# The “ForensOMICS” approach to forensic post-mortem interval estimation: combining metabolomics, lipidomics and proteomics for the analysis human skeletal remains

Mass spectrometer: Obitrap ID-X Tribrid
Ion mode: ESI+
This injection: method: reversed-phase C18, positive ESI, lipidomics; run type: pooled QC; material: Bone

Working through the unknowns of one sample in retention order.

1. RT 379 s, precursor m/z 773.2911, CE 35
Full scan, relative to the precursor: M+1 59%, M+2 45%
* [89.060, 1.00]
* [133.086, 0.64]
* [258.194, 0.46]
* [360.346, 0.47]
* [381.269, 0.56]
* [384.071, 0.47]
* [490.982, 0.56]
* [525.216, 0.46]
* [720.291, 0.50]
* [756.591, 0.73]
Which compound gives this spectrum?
Small ions: 133.086 C6H13O3+, 89.060 C4H9O2+. No formula scored well. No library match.

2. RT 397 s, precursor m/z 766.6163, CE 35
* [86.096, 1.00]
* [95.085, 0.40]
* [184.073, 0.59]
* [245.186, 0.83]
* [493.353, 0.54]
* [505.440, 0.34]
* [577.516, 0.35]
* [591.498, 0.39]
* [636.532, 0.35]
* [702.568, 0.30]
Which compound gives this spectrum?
Small ions: 95.085 C7H11+, 86.096 C5H12N+. No formula scored well. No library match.

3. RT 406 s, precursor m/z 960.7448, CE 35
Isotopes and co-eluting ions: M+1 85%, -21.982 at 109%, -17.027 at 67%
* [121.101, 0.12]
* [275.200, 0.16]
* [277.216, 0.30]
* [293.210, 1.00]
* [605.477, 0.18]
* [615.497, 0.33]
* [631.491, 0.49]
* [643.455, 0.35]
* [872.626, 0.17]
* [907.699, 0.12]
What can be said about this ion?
Small ions: 121.101 C9H13+. No formula scored well. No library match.

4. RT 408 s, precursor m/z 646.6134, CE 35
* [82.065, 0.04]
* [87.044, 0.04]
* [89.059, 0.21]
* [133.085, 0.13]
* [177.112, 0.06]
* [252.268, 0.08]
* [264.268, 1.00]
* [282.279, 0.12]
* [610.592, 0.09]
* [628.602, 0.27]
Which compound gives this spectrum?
Small ions: 133.085 C6H13O3+, 89.059 C4H9O2+. No formula scored well. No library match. The spectrum may be mixed.

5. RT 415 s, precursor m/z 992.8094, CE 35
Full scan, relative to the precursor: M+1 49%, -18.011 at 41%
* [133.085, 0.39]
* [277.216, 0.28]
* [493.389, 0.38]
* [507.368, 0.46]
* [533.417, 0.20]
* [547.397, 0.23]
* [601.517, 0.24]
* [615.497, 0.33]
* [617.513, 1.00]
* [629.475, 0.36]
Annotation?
Small ions: 133.085 C6H13O3+. No formula scored well. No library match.

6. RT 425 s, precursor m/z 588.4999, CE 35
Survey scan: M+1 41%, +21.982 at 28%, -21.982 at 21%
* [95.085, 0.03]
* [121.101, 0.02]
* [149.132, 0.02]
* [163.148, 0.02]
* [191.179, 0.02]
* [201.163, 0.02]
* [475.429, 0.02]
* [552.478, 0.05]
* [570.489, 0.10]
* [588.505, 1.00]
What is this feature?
Losses from the precursor: H2O to 570.489, 2 H2O to 552.478. Small ions: 163.148 C12H19+, 149.132 C11H17+, 121.101 C9H13+, 95.085 C7H11+. Candidate ion formulas, none certain: C34H70NO4S+ 0.28. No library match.

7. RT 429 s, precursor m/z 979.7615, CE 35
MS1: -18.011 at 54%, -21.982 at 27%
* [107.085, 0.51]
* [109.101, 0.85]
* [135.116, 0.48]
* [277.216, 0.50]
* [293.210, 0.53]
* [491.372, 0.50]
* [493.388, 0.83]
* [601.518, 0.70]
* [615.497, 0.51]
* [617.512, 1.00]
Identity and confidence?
Small ions: 135.116 C10H15+, 109.101 C8H13+, 107.085 C8H11+. No formula scored well. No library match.

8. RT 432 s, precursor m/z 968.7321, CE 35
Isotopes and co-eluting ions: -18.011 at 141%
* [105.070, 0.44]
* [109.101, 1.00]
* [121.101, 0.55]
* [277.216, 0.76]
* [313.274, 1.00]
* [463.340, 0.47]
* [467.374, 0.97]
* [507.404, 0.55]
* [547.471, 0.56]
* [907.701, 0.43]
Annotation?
Small ions: 121.101 C9H13+, 109.101 C8H13+, 105.070 C8H9+. No formula scored well. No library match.

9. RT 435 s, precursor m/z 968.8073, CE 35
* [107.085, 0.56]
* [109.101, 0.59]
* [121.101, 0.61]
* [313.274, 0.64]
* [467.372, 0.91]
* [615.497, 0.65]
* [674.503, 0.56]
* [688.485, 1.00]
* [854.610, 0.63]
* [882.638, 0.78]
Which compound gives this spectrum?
Small ions: 121.101 C9H13+, 109.101 C8H13+, 107.085 C8H11+. No formula scored well. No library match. The spectrum may be mixed.

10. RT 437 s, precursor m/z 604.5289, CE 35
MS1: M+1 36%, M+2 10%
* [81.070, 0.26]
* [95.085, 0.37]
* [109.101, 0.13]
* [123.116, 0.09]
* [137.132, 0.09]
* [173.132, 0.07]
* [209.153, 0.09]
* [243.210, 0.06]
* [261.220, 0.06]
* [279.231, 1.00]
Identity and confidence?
C38H70NO4+; most likely C38H66O4 as [M+NH4]+. No structure assigned. Estimated probability 0.88.
Peak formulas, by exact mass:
81.070 C6H9+
95.085 C7H11+
109.101 C8H13+
123.116 C9H15+
137.132 C10H17+
173.132 C13H17+
209.153 C13H21O2+
243.210 C18H27+
261.220 C18H29O+
279.231 C18H31O2+

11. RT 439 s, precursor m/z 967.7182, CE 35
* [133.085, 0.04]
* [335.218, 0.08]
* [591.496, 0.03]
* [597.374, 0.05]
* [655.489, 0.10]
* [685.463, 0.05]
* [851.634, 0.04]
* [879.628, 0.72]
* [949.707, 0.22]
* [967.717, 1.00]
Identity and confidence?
Losses from the precursor: H2O to 949.707. Small ions: 133.085 C6H13O3+. No formula scored well. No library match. The spectrum may be mixed.

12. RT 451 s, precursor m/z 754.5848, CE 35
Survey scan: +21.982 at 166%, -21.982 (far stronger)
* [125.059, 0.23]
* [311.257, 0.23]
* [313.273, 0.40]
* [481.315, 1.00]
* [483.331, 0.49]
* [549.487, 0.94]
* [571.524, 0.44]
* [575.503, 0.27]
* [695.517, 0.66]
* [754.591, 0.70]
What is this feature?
Small ions: 125.059 C7H9O2+. No formula scored well. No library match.

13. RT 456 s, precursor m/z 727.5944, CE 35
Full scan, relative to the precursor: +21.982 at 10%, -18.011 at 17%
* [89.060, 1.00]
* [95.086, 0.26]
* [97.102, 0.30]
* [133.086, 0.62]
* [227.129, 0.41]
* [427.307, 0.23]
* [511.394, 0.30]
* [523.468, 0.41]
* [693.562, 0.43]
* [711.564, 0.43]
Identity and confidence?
Small ions: 95.086 C7H11+, 89.060 C4H9O2+. No formula scored well. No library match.

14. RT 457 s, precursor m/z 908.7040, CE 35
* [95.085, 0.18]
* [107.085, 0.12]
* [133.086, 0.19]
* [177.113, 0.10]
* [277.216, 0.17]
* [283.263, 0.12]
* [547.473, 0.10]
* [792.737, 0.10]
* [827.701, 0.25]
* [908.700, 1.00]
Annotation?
Small ions: 133.086 C6H13O3+, 107.085 C8H11+, 95.085 C7H11+. No formula scored well. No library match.

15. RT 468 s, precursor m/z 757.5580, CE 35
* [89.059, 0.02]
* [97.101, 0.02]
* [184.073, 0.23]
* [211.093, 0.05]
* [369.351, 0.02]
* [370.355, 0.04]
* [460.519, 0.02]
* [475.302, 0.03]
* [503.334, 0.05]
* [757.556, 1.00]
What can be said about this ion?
Small ions: 97.101 C7H13+, 89.059 C4H9O2+. Candidate ion formulas, none certain: C44H78NaO8+ 0.17. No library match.
